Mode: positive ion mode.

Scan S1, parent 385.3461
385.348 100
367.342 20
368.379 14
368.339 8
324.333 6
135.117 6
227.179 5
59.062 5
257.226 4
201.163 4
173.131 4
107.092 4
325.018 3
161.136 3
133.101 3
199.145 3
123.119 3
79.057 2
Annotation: Ion C27H45O+, likely [M+H]+ of C27H44O; structure open. tR 317 s.

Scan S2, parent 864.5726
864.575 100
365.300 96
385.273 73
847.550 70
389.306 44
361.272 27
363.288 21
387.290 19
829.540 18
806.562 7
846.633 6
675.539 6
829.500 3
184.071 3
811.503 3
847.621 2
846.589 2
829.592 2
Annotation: Precursor loses NH3 to 847.550, H2O + NH3 to 829.540. Composition C48H83NO10P+; not identified further. Class: Glycerophospholipids. tR 319 s.

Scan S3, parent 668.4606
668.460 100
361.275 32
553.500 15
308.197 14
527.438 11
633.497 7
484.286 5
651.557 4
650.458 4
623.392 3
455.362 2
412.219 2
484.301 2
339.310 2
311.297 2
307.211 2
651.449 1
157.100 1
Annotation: Likely the lipid PE O-32:5 (C37H66NO7P, [M+H]+). tR 319 s.

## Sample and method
Sample origin: Mus musculus
Material: macrophages
Method: QTOF positive mode
Genotype: RAGE knockout
Treatment: adipocyte conditioned medium, palmitate + oleate
Dataset: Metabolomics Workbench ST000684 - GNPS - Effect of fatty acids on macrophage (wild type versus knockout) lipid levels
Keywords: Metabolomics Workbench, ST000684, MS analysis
